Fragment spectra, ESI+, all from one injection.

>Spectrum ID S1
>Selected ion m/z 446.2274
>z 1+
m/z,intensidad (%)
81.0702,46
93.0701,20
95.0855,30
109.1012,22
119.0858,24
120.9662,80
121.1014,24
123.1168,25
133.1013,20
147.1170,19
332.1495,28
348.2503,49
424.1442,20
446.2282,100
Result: Precursor loses H3PO4 to 348.2503. Low-mass fragments fit 147.1170 C11H15+, 133.1013 C10H13+, 123.1168 C9H15+, 121.1014 C9H13+, 119.0858 C9H11+, 109.1012 C8H13+, 95.0855 C7H11+, 93.0701 C7H9+, 81.0702 C6H9+. tR 6.1 min.

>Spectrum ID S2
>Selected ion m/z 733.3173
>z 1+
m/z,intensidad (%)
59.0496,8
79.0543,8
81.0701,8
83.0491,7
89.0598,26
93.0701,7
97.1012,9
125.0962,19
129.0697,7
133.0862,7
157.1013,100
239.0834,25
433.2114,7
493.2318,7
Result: Low-mass fragments fit 157.1013 C12H13+, 133.0862 C6H13O3+, 129.0697 C10H9+, 125.0962 C8H13O+, 97.1012 C7H13+, 93.0701 C7H9+, 89.0598 C4H9O2+, 83.0491 C5H7O+, 81.0701 C6H9+, 79.0543 C6H7+, 59.0496 C3H7O+. tR 6.0 min.

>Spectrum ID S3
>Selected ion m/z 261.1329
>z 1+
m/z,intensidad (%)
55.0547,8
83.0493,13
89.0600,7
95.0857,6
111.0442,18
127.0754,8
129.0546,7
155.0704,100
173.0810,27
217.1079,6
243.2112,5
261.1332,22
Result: Probably not a sample metabolite as such: magnesium adduct ion, MgC12H19N3O2+. tR 6.4 min.

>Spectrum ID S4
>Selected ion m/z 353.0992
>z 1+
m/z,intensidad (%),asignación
71.0859,5,C5H11+
73.0287,14,C3H5O2+
81.0701,14,C6H9+
89.0598,12,C4H9O2+
93.0697,5,C7H9+
95.0856,20,C7H11+
107.0857,5,C8H11+
109.0260,4,C4H6NaO2+
109.1010,11,C8H13+
133.0862,7,C6H13O3+
209.1169,4,
233.0786,100,C11H14NaO4+ loss of C7H4O2
Result: Ion formula probably C18H18NaO6+. tR 6.0 min.

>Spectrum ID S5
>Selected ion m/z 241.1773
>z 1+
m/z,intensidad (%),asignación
55.0547,3,C4H7+ loss of C8H19NaO3
57.0703,6,C4H9+ loss of C8H17NaO3
69.0704,10,C5H9+ loss of C7H17NaO3
71.0857,2,C5H11+ loss of C7H15NaO3
81.0699,7,C6H9+ loss of C6H17NaO3
93.0699,9,C7H9+ loss of C5H17NaO3
95.0857,5,C7H11+ loss of C5H15NaO3
107.0856,2,C8H11+ loss of C4H15NaO3
121.1011,13,C9H13+ loss of C3H13NaO3
131.0854,3,
139.1114,14,C9H15O+ loss of C3H11NaO2
171.1166,3,
203.1273,3,
241.1775,100,C12H26NaO3+ precursor
Result: Ion formula probably C12H26NaO3+. This spectrum alone may not be enough to confirm it. tR 5.8 min.

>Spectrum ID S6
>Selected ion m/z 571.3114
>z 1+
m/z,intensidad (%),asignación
55.0548,29,C4H7+
83.0857,75,C6H11+
97.1012,79,C7H13+
107.0856,22,C8H11+
111.0805,29,C7H11O+
125.0961,100,C8H13O+
153.0910,19,C9H13O2+
171.1017,17,C9H15O3+
175.0966,35,C8H15O4+
189.1122,71,C9H17O4+
213.1122,17,C11H17O4+
227.1279,36,C12H19O4+
245.1383,18,C12H21O5+
383.2064,16,C20H31O7+ loss of C9H16O4
Result: Likely formula C29H46O11 ([M+H]+, ion C29H47O11+). tR 5.4 min.

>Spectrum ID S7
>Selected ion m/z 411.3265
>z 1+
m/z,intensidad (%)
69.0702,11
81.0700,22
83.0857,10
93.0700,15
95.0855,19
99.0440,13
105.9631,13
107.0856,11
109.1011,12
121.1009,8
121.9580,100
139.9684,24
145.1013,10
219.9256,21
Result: The ion is C28H43O2+. Much of the strong signal is not assigned to this ion. tR 5.7 min.

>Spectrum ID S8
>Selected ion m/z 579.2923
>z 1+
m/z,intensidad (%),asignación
67.0546,20,C5H7+
81.0702,40,C6H9+
83.0858,11,C6H11+
93.0698,19,C7H9+
95.0856,41,C7H11+
98.9842,33,H4O4P+
107.0860,22,C8H11+
109.1015,28,C8H13+
121.1008,16,C9H13+
125.0961,21,C8H13O+
155.0106,100,C3H8O5P+
227.1285,11,C12H19O4+
283.0260,20,
337.2728,53,C21H37O3+
Result: Ion formula probably C27H48O11P+. Likely class: Glycerophospholipids. tR 5.9 min.

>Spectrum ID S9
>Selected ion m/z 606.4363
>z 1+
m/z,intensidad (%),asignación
69.0703,18,C5H9+
71.0858,10,C5H11+
81.0702,11,C6H9+
83.0855,8,C6H11+
89.0600,24,
93.0700,10,C7H9+
107.0858,7,C8H11+
109.1012,9,C8H13+
121.1011,9,C9H13+
133.1011,10,C10H13+
193.1235,16,
490.3496,24,
508.3643,8,C29H50NO6+ loss of C6H10O
606.4371,100,C35H60NO7+ precursor
Result: Ion formula probably C35H60NO7+. This scan alone may not settle the call. tR 6.3 min.

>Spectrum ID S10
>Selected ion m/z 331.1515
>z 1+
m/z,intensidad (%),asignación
57.0701,1,C4H9+
67.0547,1,C5H7+
69.0700,1,C5H9+
71.0859,2,C5H11+
85.1014,1,C6H13+
95.0858,2,C7H11+
97.0649,1,C6H9O+
99.0449,1,C5H7O2+
109.1012,1,C8H13+
123.1170,1,C9H15+
171.0137,1,
199.0194,1,
256.7331,1,
331.1522,100,C17H24NaO5+ precursor
Result: Ion formula probably C17H24NaO5+. tR 6.3 min.

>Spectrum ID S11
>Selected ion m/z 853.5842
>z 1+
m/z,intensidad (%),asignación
57.0703,9,C4H9+
71.0858,23,C5H11+
73.0652,7,C4H9O+
81.0700,6,C6H9+
87.0442,45,C4H7O2+
89.0598,100,C4H9O2+
121.0651,9,C8H9O+
133.0861,58,C6H13O3+
147.0802,7,C10H11O+
149.0962,7,C10H13O+
177.1126,9,C8H17O4+
221.1388,7,C10H21O5+
247.2061,16,C17H27O+
291.2324,7,C19H31O2+
Result: Tentatively CC(O)COC(C)COC(C)COC(C)COC(C)COC(C)COC(C)COC(C)COC(C)COC(C)COC(C)COC(C)COC(C)COC(C)CO (C42H86O15, [M+Na]+). Another ion of the same compound would help confirm this. tR 6.5 min.

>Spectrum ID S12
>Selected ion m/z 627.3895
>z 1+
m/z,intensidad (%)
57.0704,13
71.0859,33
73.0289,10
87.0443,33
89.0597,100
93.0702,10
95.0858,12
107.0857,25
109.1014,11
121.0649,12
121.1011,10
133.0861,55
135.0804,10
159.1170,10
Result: Ranked ion formulas (unconfirmed): C37H55O8+ (93% of fragment height). The first would be C37H54O8 as [M+H]+. Assuming C37H55O8+: assigned ions: 159.1170 C12H15+, 135.0804 C9H11O+, 121.1011 C9H13+, 121.0649 C8H9O+, 109.1014 C8H13+, 107.0857 C8H11+, 95.0858 C7H11+, 93.0702 C7H9+, 87.0443 C4H7O2+, 73.0289 C3H5O2+, 71.0859 C5H11+, 57.0704 C4H9+. tR 6.4 min.

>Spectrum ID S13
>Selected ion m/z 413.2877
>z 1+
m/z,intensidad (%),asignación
81.0701,19,C6H9+
83.0858,12,C6H11+
95.0854,18,C7H11+
97.1014,13,C7H13+
106.0500,10,
109.1017,10,C8H13+
119.0855,15,C9H11+
123.0806,13,C8H11O+
125.0966,14,C8H13O+
133.0650,13,C9H9O+
133.1015,8,C10H13+
141.1275,8,C9H17O+
159.1172,9,C12H15+
413.2898,100,C23H41O6+ precursor
Result: Ion formula probably C23H41O6+. tR 5.5 min.

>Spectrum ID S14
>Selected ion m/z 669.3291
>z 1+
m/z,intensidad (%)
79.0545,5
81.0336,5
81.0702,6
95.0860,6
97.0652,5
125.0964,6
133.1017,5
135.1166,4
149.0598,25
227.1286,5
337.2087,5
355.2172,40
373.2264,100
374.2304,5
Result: Low-mass fragments fit 125.0964 C8H13O+, 95.0860 C7H11+, 81.0702 C6H9+, 79.0545 C6H7+. Ranked ion formulas (unconfirmed): C41H46N2NaO5+ (100% of fragment height). tR 5.9 min.

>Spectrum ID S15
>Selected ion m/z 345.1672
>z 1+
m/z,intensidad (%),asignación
57.0703,6,C4H9+
69.0703,3,C5H9+
71.0858,4,C5H11+
81.0699,3,C6H9+
83.0856,3,C6H11+
95.0858,12,C7H11+
107.0856,4,C8H11+
109.1014,4,C8H13+
119.0859,4,C9H11+
121.1016,3,C9H13+
131.0852,4,C10H11+
145.1018,4,C11H13+
153.0910,3,C9H13O2+ loss of C9H13NaO3
345.1676,100,C18H26NaO5+ precursor
Result: Ion formula probably C18H26NaO5+. tR 5.6 min.
Structure candidates for C18H26O5 [M+Na]+, most likely first: Zeranol, CC1CCCC(O)CCCCCc2cc(O)cc(O)c2C(=O)O1 (11%) | none of these (89%)

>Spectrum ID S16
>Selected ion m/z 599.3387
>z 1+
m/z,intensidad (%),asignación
55.0547,22,C4H7+
67.0546,23,C5H7+
81.0701,25,C6H9+
83.0857,26,C6H11+
97.1012,83,C7H13+
107.0857,27,C8H11+
121.1012,37,C9H13+
125.0962,100,C8H13O+
139.1121,44,C9H15O+
153.0912,24,C9H13O2+
189.1123,68,C9H17O4+
203.1278,34,C10H19O4+
227.1282,37,C12H19O4+
241.1429,22,C13H21O4+
Result: Ion formula probably C31H51O11+. tR 5.8 min.

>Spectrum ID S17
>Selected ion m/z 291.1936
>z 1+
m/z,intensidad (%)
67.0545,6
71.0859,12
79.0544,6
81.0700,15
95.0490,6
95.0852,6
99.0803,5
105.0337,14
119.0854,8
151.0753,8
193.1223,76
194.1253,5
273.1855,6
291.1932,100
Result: Low-mass fragments fit 119.0854 C9H11+, 99.0803 C6H11O+, 95.0852 C7H11+, 95.0490 C6H7O+, 81.0700 C6H9+, 79.0544 C6H7+, 71.0859 C5H11+, 67.0545 C5H7+. Ranked ion formulas (unconfirmed): C16H28NaO3+ (87% of fragment height). tR 6.2 min.

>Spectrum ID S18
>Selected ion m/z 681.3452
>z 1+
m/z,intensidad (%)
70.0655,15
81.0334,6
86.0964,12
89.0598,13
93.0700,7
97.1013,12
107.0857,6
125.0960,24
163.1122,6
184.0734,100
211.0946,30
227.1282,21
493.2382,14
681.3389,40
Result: Low-mass fragments fit 163.1122 C11H15O+, 125.0960 C8H13O+, 107.0857 C8H11+, 97.1013 C7H13+, 93.0700 C7H9+, 89.0598 C4H9O2+, 86.0964 C5H12N+, 81.0334 C5H5O+, 70.0655 C4H8N+. tR 5.4 min.

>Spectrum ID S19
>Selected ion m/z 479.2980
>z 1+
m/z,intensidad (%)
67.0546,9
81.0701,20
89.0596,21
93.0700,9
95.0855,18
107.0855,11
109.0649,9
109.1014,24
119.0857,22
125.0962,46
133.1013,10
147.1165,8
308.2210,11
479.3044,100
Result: Low-mass fragments fit 147.1165 C11H15+, 133.1013 C10H13+, 125.0962 C8H13O+, 119.0857 C9H11+, 109.1014 C8H13+, 109.0649 C7H9O+, 107.0855 C8H11+, 95.0855 C7H11+, 93.0700 C7H9+, 89.0596 C4H9O2+, 81.0701 C6H9+, 67.0546 C5H7+. Ranked ion formulas (unconfirmed): C27H43O7+ (95% of fragment height); C25H44NaO7+ (95% of fragment height). tR 5.5 min.

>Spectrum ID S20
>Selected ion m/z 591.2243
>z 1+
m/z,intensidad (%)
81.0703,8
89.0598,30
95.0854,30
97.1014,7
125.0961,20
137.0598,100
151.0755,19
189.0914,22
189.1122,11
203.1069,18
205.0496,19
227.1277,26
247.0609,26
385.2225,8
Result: Ranked ion formulas (unconfirmed): C21H39N2O17+ (100% of fragment height). Assuming C21H39N2O17+: main product ions: 385.2225 C20H33O7+, 247.0609 C13H11O5+, 227.1277 C12H19O4+, 205.0496 C11H9O4+, 203.1069 C13H15O2+, 189.1122 C9H17O4+, 189.0914 C12H13O2+, 151.0755 C9H11O2+, 137.0598 C8H9O2+, 125.0961 C8H13O+, 97.1014 C7H13+, 95.0854 C7H11+, 89.0598 C4H9O2+, 81.0703 C6H9+. tR 5.6 min.

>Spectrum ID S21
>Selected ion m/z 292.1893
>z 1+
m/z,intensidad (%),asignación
67.0547,7,C5H7+
81.0700,9,C6H9+
93.0700,10,C7H9+ loss of C10H17NO3
95.0856,9,C7H11+ loss of C10H15NO3
99.0438,5,C5H7O2+ loss of C12H19NO
107.0856,7,C8H11+ loss of C9H15NO3
109.1015,6,C8H13+ loss of C9H13NO3
135.0803,5,C9H11O+ loss of C8H15NO2
151.1119,6,C10H15O+ loss of C7H11NO2
163.1113,5,C11H15O+ loss of C6H11NO2
192.1384,10,C12H18NO+ loss of C5H8O2
248.2010,51,C16H26NO+ loss of CO2
275.2002,4,
292.1908,100,C17H26NO3+ precursor
Result: Ion formula probably C17H26NO3+. tR 5.6 min.

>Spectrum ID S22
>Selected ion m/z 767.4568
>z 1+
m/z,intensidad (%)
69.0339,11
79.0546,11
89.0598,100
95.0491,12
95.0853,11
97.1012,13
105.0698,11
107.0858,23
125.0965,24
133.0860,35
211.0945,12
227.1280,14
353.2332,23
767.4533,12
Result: Low-mass fragments fit 133.0860 C6H13O3+, 125.0965 C8H13O+, 107.0858 C8H11+, 105.0698 C8H9+, 97.1012 C7H13+, 95.0853 C7H11+, 95.0491 C6H7O+, 89.0598 C4H9O2+, 79.0546 C6H7+, 69.0339 C4H5O+. tR 6.0 min.

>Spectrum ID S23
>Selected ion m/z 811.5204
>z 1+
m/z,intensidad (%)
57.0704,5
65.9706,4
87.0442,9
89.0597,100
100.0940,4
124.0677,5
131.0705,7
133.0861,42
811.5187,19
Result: Low-mass fragments fit 133.0861 C6H13O3+, 131.0705 C6H11O3+, 89.0597 C4H9O2+, 87.0442 C4H7O2+. tR 7.1 min.

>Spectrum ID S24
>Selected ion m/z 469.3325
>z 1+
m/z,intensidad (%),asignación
71.0859,16,C5H11+
81.0700,20,C6H9+
83.0857,18,C6H11+
95.0858,26,C7H11+
97.1013,18,C7H13+
107.0855,28,C8H11+
109.1014,31,C8H13+
121.1014,21,C9H13+
123.1168,18,C9H15+
149.1327,19,C11H17+
175.1120,24,C12H15O+
215.1448,27,
233.1539,100,C15H21O2+
469.3306,21,C30H45O4+ precursor
Result: [M+H]+ of C30H44O4; a weak lead is 3-oxoglycyrrhetinic acid, CC1(C(=O)O)CCC2(C)CCC3(C)C(=CC(=O)C4C5(C)CCC(=O)C(C)(C)C5CCC43C)C2C1 or something close to it. Likely class: Prenol lipids. tR 6.4 min.
Structure candidates for C30H44O4 [M+H]+, most likely first: 3-oxoglycyrrhetinic acid, CC1(C(=O)O)CCC2(C)CCC3(C)C(=CC(=O)C4C5(C)CCC(=O)C(C)(C)C5CCC43C)C2C1 (42%) | CC1(C(=O)O)CCC2(C)CCC3(C)C(=CC(=O)C4C5(C)CC6OC6C(C)(C)C5CCC43C)C2C1 (13%) | Isoglabrolide, CC12CCC3(C)CCC4(C)C(=CC(=O)C5C6(C)CCC(O)C(C)(C)C6CCC54C)C3(C1)OC2=O (7%) | CC1CCC2(C(=O)O)CCC3(C)C(=CC(=O)C4C5(C)CC6OC6C(C)(C)C5CCC43C)C2C1C (6%) | Glabrolide, CC12CC(OC1=O)C1(C)CCC3(C)C(=CC(=O)C4C5(C)CCC(O)C(C)(C)C5CCC43C)C1C2 (6%) | none of these (26%)

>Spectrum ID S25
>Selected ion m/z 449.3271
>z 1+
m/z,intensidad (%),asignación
57.0704,22,C4H9+
71.0858,26,C5H11+
81.0700,24,C6H9+
95.0857,31,C7H11+
97.1013,28,C7H13+
107.0855,31,C8H11+
119.0854,24,C9H11+
125.0961,28,C8H13O+
143.0704,100,C7H11O3+
403.1239,23,
413.3047,34,C27H41O3+ loss of 2 H2O
421.1349,22,
431.3194,48,
449.3270,22,C27H45O5+ precursor
Result: Ion formula probably C27H45O5+. tR 6.0 min.

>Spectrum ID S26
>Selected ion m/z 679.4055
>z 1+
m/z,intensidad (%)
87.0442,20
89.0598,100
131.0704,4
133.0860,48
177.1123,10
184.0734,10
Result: Ranked ion formulas (unconfirmed): C37H59O11+ (94% of fragment height). The first would be C37H58O11 as [M+H]+. Assuming C37H59O11+: assigned ions: 131.0704 C6H11O3+, 87.0442 C4H7O2+. tR 7.1 min.

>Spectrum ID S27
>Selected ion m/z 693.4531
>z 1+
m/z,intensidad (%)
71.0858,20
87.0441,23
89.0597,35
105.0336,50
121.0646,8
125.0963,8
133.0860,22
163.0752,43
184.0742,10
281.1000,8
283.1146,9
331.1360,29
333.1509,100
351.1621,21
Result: Low-mass fragments fit 133.0860 C6H13O3+, 125.0963 C8H13O+, 89.0597 C4H9O2+, 87.0441 C4H7O2+, 71.0858 C5H11+. tR 6.4 min.

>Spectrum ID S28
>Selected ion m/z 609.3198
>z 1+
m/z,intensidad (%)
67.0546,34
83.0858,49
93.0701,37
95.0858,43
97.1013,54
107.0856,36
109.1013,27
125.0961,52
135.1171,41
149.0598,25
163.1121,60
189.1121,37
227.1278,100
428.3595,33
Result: Low-mass fragments fit 163.1121 C11H15O+, 135.1171 C10H15+, 125.0961 C8H13O+, 109.1013 C8H13+, 107.0856 C8H11+, 97.1013 C7H13+, 95.0858 C7H11+, 93.0701 C7H9+, 83.0858 C6H11+, 67.0546 C5H7+. Ranked ion formulas (unconfirmed): C39H45O6+ (95% of fragment height). tR 5.8 min.

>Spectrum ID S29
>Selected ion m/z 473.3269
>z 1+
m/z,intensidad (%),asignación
55.0549,8,C4H7+
81.0701,17,C6H9+
93.0697,9,C7H9+
95.0856,25,C7H11+
97.1015,8,C7H13+
107.0856,17,C8H11+
109.1014,21,C8H13+
133.1017,14,C10H13+
135.1168,16,C10H15+
149.0600,21,C9H9O2+
287.2007,16,C19H27O2+ loss of C10H18O3
409.3094,17,C28H41O2+ loss of CH2O2 + H2O
427.3210,100,C28H43O3+ loss of CH2O2
428.3270,8,
Result: Likely formula C29H44O5 ([M+H]+, ion C29H45O5+). tR 5.8 min.

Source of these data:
MS platform: Q Exactive
Run type: blank
Method: C18 RP-UHPLC Q Exactive positive
Title: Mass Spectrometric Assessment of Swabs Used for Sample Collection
